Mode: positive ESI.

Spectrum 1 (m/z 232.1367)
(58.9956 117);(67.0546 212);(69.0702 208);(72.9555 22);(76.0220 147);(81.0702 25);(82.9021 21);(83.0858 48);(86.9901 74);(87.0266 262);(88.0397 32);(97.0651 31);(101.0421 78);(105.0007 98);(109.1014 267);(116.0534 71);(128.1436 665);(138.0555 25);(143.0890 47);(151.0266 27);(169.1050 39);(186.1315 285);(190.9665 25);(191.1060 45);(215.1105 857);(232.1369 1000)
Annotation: Tentatively 2-heptyl-1,3-thiazolidine-4-carboxylic acid, CCCCCCCC1NC(C(=O)O)CS1 (C11H21NO2S, [M+H]+). Class: Carboxylic acids and derivatives. Confidence 0.51. Eluted at 312 s.
Chance of each structure for C11H21NO2S [M+H]+: 2-heptyl-1,3-thiazolidine-4-carboxylic acid, CCCCCCCC1NC(C(=O)O)CS1, p=0.51 | 2-heptan-3-yl-1,3-thiazolidine-4-carboxylic acid, CCCCC(CC)C1NC(C(=O)O)CS1, p=0.06 | none of these, p=0.43
Peak formulas, by exact mass: m/z 58.9956 C2H3S+ | m/z 67.0546 C5H7+ | m/z 69.0702 C5H9+ | m/z 76.0220 C2H6NS+ | m/z 83.0858 C6H11+ | m/z 86.9901 C3H3OS+ | m/z 87.0266 C4H7S+ | m/z 101.0421 C5H9S+ | m/z 105.0007 C3H5O2S+ | m/z 109.1014 C8H13+ | m/z 116.0534 C5H10NS+ | m/z 128.1436 C8H18N+ | m/z 143.0890 C8H15S+ (C3H7NO2 lost) | m/z 169.1050 C10H17S+ (CH5NO2 lost) | m/z 186.1315 C10H20NS+ (CH2O2 lost) | m/z 215.1105 C11H19O2S+ (NH3 lost) | m/z 232.1369 C11H22NO2S+ precursor

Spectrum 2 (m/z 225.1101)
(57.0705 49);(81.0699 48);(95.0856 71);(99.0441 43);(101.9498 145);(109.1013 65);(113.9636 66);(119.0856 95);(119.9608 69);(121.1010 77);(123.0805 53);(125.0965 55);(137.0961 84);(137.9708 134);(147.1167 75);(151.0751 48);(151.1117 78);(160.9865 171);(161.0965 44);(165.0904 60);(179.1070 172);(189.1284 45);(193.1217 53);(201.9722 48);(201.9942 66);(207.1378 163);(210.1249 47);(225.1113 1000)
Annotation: The ion is C10H18NaO4+. This ion alone may not settle the call. Eluted at 369 s.

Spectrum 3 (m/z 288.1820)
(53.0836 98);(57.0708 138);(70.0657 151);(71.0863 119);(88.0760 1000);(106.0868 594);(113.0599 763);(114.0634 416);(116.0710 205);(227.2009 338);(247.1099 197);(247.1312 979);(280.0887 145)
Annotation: By mass alone: 116.0710 C5H10NO2+, 113.0599 C6H9O2+, 106.0868 C4H12NO2+, 88.0760 C4H10NO+, 70.0657 C4H8N+. Eluted at 388 s.

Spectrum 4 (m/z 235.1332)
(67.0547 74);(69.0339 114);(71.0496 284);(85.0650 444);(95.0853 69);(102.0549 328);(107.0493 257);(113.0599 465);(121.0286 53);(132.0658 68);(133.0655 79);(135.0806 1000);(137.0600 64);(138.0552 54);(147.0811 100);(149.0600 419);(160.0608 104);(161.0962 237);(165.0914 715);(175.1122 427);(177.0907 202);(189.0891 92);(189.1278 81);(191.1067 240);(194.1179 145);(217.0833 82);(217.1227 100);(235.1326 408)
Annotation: Ion C14H19O3+, likely [M+H]+ of C14H18O3; structure open. Confidence 0.76. Eluted at 400 s.
Peak formulas, by exact mass: m/z 67.0547 C5H7+ | m/z 69.0339 C4H5O+ | m/z 71.0496 C4H7O+ | m/z 85.0650 C5H9O+ | m/z 95.0853 C7H11+ | m/z 107.0493 C7H7O+ | m/z 113.0599 C6H9O2+ | m/z 121.0286 C7H5O2+ | m/z 133.0655 C9H9O+ | m/z 135.0806 C9H11O+ | m/z 137.0600 C8H9O2+ (C6H10O lost) | m/z 147.0811 C10H11O+ (C4H8O2 lost) | m/z 149.0600 C9H9O2+ (C5H10O lost) | m/z 161.0962 C11H13O+ (C3H6O2 lost) | m/z 165.0914 C10H13O2+ (C4H6O lost) | m/z 175.1122 C12H15O+ (C2H4O2 lost) | m/z 177.0907 C11H13O2+ (C3H6O lost) | m/z 189.1278 C13H17O+ (CH2O2 lost) | m/z 191.1067 C12H15O2+ (C2H4O lost) | m/z 217.1227 C14H17O2+ (H2O lost) | m/z 235.1326 C14H19O3+ precursor

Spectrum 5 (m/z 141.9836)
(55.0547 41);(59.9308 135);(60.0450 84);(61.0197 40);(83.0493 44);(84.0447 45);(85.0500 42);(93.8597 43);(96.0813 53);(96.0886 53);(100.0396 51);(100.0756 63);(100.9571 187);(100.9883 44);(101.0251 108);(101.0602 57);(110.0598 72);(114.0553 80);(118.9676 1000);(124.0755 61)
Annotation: Unassigned. Eluted at 455 s.

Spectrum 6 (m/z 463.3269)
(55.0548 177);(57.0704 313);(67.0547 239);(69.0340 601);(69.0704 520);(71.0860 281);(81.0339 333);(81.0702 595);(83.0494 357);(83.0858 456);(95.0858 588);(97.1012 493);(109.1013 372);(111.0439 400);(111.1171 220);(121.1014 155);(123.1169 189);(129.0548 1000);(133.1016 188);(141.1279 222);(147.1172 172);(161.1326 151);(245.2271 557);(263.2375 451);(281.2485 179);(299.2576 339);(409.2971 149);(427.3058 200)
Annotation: Ion C24H47O8+, likely [M+H]+ of C24H46O8; structure open. Class: Fatty Acyls. Confidence 0.78. Eluted at 459 s.
Chance of each structure for C24H46O8 [M+H]+: CCCCCCCCC1OC1CCCCCCCC(=O)OCC(O)C(O)C(O)C(O)CO, p=0.09 | CCCCCCCCC(O)C(O)CCCCCCCC(=O)OCC(O)C1OCC(O)C1O (in silico), p=0.07 | none of these, p=0.84
Peak formulas, by exact mass: m/z 55.0548 C4H7+ | m/z 57.0704 C4H9+ | m/z 67.0547 C5H7+ | m/z 69.0340 C4H5O+ | m/z 69.0704 C5H9+ | m/z 71.0860 C5H11+ | m/z 81.0339 C5H5O+ | m/z 81.0702 C6H9+ | m/z 83.0494 C5H7O+ | m/z 83.0858 C6H11+ | m/z 95.0858 C7H11+ | m/z 97.1012 C7H13+ | m/z 109.1013 C8H13+ | m/z 111.0439 C6H7O2+ | m/z 111.1171 C8H15+ | m/z 121.1014 C9H13+ | m/z 123.1169 C9H15+ | m/z 129.0548 C6H9O3+ | m/z 133.1016 C10H13+ | m/z 141.1279 C9H17O+ | m/z 147.1172 C11H15+ | m/z 161.1326 C12H17+ | m/z 245.2271 C18H29+ | m/z 281.2485 C18H33O2+ | m/z 299.2576 C18H35O3+ | m/z 427.3058 C24H43O6+ (2 H2O lost)

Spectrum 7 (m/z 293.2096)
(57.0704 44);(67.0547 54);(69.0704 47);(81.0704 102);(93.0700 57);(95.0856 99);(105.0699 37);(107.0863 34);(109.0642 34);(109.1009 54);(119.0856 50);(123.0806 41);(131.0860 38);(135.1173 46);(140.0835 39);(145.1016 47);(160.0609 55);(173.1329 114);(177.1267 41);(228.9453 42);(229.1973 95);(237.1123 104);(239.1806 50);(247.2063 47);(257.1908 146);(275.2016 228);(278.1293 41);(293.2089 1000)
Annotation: The ion is C16H30NaO3+. This ion alone may not settle the call. Eluted at 537 s.

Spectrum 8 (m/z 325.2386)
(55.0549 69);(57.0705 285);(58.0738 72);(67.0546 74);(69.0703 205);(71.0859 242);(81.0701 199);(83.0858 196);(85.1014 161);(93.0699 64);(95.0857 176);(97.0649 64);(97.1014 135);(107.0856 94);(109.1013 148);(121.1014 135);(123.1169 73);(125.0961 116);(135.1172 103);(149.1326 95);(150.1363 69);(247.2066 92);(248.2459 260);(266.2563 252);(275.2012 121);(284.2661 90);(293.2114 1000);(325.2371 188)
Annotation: Losses from the precursor: CH4O to 293.2114. By mass alone: 149.1326 C11H17+, 135.1172 C10H15+, 125.0961 C8H13O+, 123.1169 C9H15+, 121.1014 C9H13+, 109.1013 C8H13+, 107.0856 C8H11+, 97.1014 C7H13+, 97.0649 C6H9O+, 95.0857 C7H11+, 93.0699 C7H9+, 85.1014 C6H13+, 83.0858 C6H11+, 81.0701 C6H9+, 71.0859 C5H11+, 69.0703 C5H9+, 67.0546 C5H7+, 57.0705 C4H9+, 55.0549 C4H7+. Tentative formulas, best first: C19H33O4+ 0.36. Eluted at 574 s.

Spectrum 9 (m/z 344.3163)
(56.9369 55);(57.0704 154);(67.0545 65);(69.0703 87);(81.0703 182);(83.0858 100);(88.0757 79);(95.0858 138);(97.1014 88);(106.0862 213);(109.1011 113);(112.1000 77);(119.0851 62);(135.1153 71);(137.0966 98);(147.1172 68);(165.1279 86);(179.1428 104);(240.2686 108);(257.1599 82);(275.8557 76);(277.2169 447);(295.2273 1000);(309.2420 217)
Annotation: Best ion formula, uncertain: C20H42NO3+. Some main peaks are unassigned, so the spectrum may be mixed. Eluted at 578 s.

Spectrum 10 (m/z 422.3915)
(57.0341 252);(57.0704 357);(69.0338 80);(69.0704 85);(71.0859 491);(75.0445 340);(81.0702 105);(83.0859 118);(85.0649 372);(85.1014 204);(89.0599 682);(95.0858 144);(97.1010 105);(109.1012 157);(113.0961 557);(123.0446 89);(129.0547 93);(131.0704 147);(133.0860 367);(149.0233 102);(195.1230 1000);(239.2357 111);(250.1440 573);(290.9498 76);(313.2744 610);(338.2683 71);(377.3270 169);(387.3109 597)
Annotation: By mass alone: 133.0860 C6H13O3+, 131.0704 C6H11O3+, 129.0547 C6H9O3+, 123.0446 C7H7O2+, 113.0961 C7H13O+, 109.1012 C8H13+, 97.1010 C7H13+, 95.0858 C7H11+, 89.0599 C4H9O2+, 85.1014 C6H13+, 85.0649 C5H9O+, 83.0859 C6H11+, 81.0702 C6H9+, 75.0445 C3H7O2+, 71.0859 C5H11+, 69.0704 C5H9+, 69.0338 C4H5O+, 57.0704 C4H9+, 57.0341 C3H5O+. Eluted at 587 s.

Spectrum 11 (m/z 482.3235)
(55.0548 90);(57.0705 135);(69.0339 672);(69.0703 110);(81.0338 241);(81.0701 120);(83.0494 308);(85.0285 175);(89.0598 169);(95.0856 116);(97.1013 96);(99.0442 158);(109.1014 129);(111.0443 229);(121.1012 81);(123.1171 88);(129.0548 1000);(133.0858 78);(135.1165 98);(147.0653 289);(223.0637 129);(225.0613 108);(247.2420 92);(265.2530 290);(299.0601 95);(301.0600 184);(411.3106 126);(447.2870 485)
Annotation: Losses from the precursor: H2O + NH3 to 447.2870. By mass alone: 147.0653 C6H11O4+, 135.1165 C10H15+, 133.0858 C6H13O3+, 129.0548 C6H9O3+, 123.1171 C9H15+, 121.1012 C9H13+, 111.0443 C6H7O2+, 109.1014 C8H13+, 99.0442 C5H7O2+, 97.1013 C7H13+, 95.0856 C7H11+, 89.0598 C4H9O2+, 85.0285 C4H5O2+, 83.0494 C5H7O+, 81.0701 C6H9+, 81.0338 C5H5O+, 69.0703 C5H9+, 69.0339 C4H5O+, 57.0705 C4H9+, 55.0548 C4H7+. Tentative formulas, best first: C25H44N3O6+ 0.38. Eluted at 595 s.

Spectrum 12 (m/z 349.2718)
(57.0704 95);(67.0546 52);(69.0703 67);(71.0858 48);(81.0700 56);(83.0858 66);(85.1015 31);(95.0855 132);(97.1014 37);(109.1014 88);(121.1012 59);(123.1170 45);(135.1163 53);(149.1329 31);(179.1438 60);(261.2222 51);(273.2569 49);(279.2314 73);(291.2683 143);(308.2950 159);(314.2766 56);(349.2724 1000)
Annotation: The ion is C20H38NaO3+. This ion alone may not settle the call. Confidence 0.95. Eluted at 607 s.
Peak formulas, by exact mass: m/z 57.0704 C4H9+ | m/z 67.0546 C5H7+ | m/z 69.0703 C5H9+ | m/z 71.0858 C5H11+ | m/z 81.0700 C6H9+ | m/z 83.0858 C6H11+ | m/z 85.1015 C6H13+ | m/z 95.0855 C7H11+ | m/z 97.1014 C7H13+ | m/z 109.1014 C8H13+ | m/z 121.1012 C9H13+ | m/z 123.1170 C9H15+ | m/z 135.1163 C10H15+ | m/z 149.1329 C11H17+ | m/z 179.1438 C12H19O+ | m/z 261.2222 C18H29O+ (C2H9NaO2 lost) | m/z 279.2314 C18H31O2+ (C2H7NaO lost) | m/z 291.2683 C20H35O+ (H3NaO2 lost) | m/z 349.2724 C20H38NaO3+ precursor

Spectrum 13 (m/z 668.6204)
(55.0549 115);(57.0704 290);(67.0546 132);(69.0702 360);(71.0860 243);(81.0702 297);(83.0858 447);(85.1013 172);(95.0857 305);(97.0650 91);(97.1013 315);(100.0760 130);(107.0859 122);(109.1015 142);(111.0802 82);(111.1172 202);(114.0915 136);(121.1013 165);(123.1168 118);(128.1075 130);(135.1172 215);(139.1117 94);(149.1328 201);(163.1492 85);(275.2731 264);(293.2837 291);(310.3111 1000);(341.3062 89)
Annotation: Best ion formula, uncertain: C41H82NO5+. Class: Glycerolipids. Confidence 0.76. Eluted at 623 s.
Peak formulas, by exact mass: m/z 55.0549 C4H7+ | m/z 57.0704 C4H9+ | m/z 67.0546 C5H7+ | m/z 69.0702 C5H9+ | m/z 71.0860 C5H11+ | m/z 81.0702 C6H9+ | m/z 83.0858 C6H11+ | m/z 85.1013 C6H13+ | m/z 95.0857 C7H11+ | m/z 97.0650 C6H9O+ | m/z 97.1013 C7H13+ | m/z 107.0859 C8H11+ | m/z 109.1015 C8H13+ | m/z 111.0802 C7H11O+ | m/z 111.1172 C8H15+ | m/z 121.1013 C9H13+ | m/z 123.1168 C9H15+ | m/z 135.1172 C10H15+ | m/z 139.1117 C9H15O+ | m/z 149.1328 C11H17+ | m/z 163.1492 C12H19+ | m/z 275.2731 C20H35+ | m/z 293.2837 C20H37O+ | m/z 310.3111 C20H40NO+ | m/z 341.3062 C21H41O3+

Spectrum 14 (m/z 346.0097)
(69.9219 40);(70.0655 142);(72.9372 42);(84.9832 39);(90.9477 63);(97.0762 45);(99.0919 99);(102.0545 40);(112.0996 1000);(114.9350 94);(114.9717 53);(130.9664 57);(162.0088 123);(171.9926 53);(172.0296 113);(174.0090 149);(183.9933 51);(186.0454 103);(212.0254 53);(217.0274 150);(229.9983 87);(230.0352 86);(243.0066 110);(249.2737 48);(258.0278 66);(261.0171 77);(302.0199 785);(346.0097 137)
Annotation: Probably not a sample metabolite as such: iron adduct ion, FeC10H14N2O8+. This scan alone may not settle the call. Confidence 0.70. Eluted at 862 s.

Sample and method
Organism: Mus musculus
Instrument: Q Exactive
Preparation in this study: Microflow LC on a Q Exactive.
Study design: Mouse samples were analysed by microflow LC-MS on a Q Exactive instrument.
Sample metadata: method: microflow LC, Q Exactive
Project: 07192021 samples QE data
MassIVE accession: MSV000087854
